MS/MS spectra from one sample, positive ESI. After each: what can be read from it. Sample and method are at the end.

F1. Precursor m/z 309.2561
Dominant: 309.2571 [precursor]. Major: 145.1013 [C11H13+] 149.1326 [C11H17+]. Minor: 147.1167 [C11H15+] 161.1326 [C12H17+] 199.1482 [C15H19+] 201.1637 [C15H21+] 213.1639 [C16H21+] 215.1797 [C16H23+] 227.1796 [C17H23+].
What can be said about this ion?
Tentative composition C23H33+. May be an in-source fragment. Estimated probability 0.88. Eluted at 285 s.

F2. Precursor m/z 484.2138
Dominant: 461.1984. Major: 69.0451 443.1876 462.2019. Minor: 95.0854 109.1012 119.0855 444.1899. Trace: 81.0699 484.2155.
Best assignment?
By mass alone: 119.0855 C9H11+, 69.0451 C3H5N2+. No formula scored well. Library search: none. Eluted at 289 s.

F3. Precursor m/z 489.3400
Dominant: 81.0701 [C6H9+] 95.0856 [C7H11+] 99.0264 107.0854 [C8H11+] 109.1012 [C8H13+] 119.0856 [C9H11+] 121.1013 [C9H13+] 123.1169 [C9H15+] 141.0732 149.0962 [C10H13O+].
Which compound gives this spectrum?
Tentatively CCCCCCCCCCOCCOCCOCCOCCOCCOCCOCCO or a related isomer (C24H50O8, [M+Na]+). Likely class: Organooxygen compounds. This ion alone may not settle the call. Estimated probability 0.61. Eluted at 317 s.

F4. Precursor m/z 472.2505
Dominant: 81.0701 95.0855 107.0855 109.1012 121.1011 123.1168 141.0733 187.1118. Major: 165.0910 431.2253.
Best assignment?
By mass alone: 123.1168 C9H15+, 121.1011 C9H13+, 109.1012 C8H13+, 107.0855 C8H11+, 95.0855 C7H11+, 81.0701 C6H9+. Candidate ion formulas, none certain: C27H38NO4S+ 0.26. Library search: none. Eluted at 322 s.

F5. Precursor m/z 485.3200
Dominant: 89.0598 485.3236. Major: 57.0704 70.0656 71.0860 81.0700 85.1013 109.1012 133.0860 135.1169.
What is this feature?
By mass alone: 135.1169 C10H15+, 109.1012 C8H13+, 89.0598 C4H9O2+, 85.1013 C6H13+, 81.0700 C6H9+, 71.0860 C5H11+, 70.0656 C4H8N+, 57.0704 C4H9+. Commonly read as 89.0598 (polyethylene glycol unit), 70.0656 (proline immonium), though other structures fit. No formula scored well. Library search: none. Eluted at 334 s.

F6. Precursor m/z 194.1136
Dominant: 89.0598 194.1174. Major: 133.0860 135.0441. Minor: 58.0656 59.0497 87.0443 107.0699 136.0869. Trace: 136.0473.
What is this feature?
By mass alone: 107.0699 C4H11O3+, 89.0598 C4H9O2+, 87.0443 C4H7O2+, 59.0497 C3H7O+, 58.0656 C3H8N+. Commonly read as 89.0598 (polyethylene glycol unit), though other structures fit. No formula scored well. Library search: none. Eluted at 339 s.

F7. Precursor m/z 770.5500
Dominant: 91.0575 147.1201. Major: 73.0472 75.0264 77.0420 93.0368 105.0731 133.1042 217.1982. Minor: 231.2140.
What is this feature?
No formula scored well. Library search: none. Eluted at 353 s.

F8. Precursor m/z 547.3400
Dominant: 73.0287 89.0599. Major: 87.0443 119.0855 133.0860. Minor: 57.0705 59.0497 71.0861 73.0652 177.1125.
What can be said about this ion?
By mass alone: 119.0855 C9H11+, 89.0599 C4H9O2+, 87.0443 C4H7O2+, 73.0287 C3H5O2+, 71.0861 C5H11+, 59.0497 C3H7O+, 57.0705 C4H9+. Commonly read as 89.0599 (polyethylene glycol unit), though other structures fit. No formula scored well. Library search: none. Eluted at 361 s.

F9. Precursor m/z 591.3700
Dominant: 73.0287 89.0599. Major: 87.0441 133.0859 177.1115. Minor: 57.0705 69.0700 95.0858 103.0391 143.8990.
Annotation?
By mass alone: 103.0391 C4H7O3+, 95.0858 C7H11+, 89.0599 C4H9O2+, 87.0441 C4H7O2+, 73.0287 C3H5O2+, 69.0700 C5H9+, 57.0705 C4H9+. Commonly read as 89.0599 (polyethylene glycol unit), though other structures fit. No formula scored well. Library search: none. Eluted at 361 s.

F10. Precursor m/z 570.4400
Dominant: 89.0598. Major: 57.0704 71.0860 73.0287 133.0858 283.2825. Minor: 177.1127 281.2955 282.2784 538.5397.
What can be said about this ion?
By mass alone: 89.0598 C4H9O2+, 73.0287 C3H5O2+, 71.0860 C5H11+, 57.0704 C4H9+. Commonly read as 89.0598 (polyethylene glycol unit), though other structures fit. Candidate ion formulas, none certain: C32H60NO7+ 0.10. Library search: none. Eluted at 361 s.

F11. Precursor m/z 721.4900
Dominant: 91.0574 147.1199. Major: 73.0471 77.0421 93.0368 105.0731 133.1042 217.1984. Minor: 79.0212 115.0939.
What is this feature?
No formula scored well. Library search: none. Eluted at 372 s.

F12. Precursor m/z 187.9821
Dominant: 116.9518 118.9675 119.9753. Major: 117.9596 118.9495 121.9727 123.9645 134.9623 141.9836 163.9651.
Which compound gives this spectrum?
Likely inorganic or metal-containing ion. Estimated probability 0.80. Eluted at 384 s.

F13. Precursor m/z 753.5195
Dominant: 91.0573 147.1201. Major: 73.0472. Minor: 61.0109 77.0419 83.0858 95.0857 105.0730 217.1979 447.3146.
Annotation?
By mass alone: 95.0857 C7H11+, 83.0858 C6H11+. No formula scored well. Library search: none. Eluted at 391 s.

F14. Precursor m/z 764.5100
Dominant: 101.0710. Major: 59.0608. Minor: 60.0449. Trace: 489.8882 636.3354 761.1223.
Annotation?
By mass alone: 101.0710 C4H9N2O+, 60.0449 C2H6NO+, 59.0608 C2H7N2+. No formula scored well. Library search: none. Eluted at 446 s.

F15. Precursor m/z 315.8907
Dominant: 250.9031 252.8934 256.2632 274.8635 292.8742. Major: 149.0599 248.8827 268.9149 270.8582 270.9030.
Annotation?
Likely inorganic or metal-containing ion. Estimated probability 0.80. Eluted at 467 s.

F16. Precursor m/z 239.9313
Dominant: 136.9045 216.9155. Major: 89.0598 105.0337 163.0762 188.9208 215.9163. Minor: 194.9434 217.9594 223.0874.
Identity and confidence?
No formula scored well. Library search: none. Eluted at 486 s.

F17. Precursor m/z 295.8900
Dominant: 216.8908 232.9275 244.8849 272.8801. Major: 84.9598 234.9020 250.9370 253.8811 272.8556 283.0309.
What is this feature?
Likely inorganic or metal-containing ion. Estimated probability 0.80. Eluted at 491 s.

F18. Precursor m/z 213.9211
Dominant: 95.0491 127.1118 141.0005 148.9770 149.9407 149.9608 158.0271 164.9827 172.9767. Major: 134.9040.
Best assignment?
No formula scored well. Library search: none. Eluted at 492 s.

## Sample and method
Source: Rattus norvegicus
Acquired on: Q Exactive
Material: feces
Data set: ONR RatStudy
